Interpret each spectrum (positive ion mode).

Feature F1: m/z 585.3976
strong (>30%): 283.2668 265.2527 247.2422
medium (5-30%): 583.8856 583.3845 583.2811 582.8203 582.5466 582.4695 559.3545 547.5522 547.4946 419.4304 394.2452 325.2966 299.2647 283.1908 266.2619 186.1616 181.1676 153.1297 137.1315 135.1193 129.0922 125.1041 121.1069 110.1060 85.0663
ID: Low-mass fragments fit 137.1315 C10H17+. Observed at 9.6 min.

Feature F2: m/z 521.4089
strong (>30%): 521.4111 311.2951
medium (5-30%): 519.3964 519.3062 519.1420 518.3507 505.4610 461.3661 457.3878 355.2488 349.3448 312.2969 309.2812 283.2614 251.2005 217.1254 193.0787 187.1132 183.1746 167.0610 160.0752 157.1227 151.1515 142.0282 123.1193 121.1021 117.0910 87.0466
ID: Tentative formulas, best first: C34H53N2O2+ (score 0.19, explains 54%). Low-mass fragments fit 157.1227 C9H17O2+, 117.0910 C6H13O2+. Observed at 8.6 min.

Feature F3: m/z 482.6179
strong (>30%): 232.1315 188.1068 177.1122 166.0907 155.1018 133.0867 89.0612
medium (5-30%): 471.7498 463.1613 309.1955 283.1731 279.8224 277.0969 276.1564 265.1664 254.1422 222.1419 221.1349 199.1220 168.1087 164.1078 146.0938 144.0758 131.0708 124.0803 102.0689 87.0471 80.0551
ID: Low-mass fragments fit 144.0758 C5H10N3O2+, 131.0708 C6H11O3+. Observed at 3.7 min.

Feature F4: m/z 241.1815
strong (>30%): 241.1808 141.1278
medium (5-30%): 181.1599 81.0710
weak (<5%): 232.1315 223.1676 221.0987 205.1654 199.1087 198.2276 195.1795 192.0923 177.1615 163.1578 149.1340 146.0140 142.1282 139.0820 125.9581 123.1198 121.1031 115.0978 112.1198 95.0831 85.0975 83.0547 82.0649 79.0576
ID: Best ion formula, uncertain: C14H25O3+. This scan alone may not settle the call. Observed at 4.9 min.

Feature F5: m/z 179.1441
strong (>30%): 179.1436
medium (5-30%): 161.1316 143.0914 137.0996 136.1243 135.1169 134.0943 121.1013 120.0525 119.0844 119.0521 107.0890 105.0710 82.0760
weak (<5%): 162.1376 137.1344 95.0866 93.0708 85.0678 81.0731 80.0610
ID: Composition C12H19O+; not identified further. This scan alone may not settle the call. Confidence 0.93. Observed at 5.7 min.
Peak formulas, by exact mass: 179.1436: C12H19O+ (precursor); 161.1316: C12H17+ loss of H2O; 135.1169: C10H15+ loss of C2H4O; 121.1013: C9H13+ loss of C3H6O; 119.0844: C9H11+ loss of C3H8O

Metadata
Sample origin: Homo sapiens
MS platform: maXis
Study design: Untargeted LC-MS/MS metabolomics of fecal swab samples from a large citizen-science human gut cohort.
Clinical group: healthy
Extract: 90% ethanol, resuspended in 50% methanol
Material: feces
Data set: AmericanGut3K dataset
MassIVE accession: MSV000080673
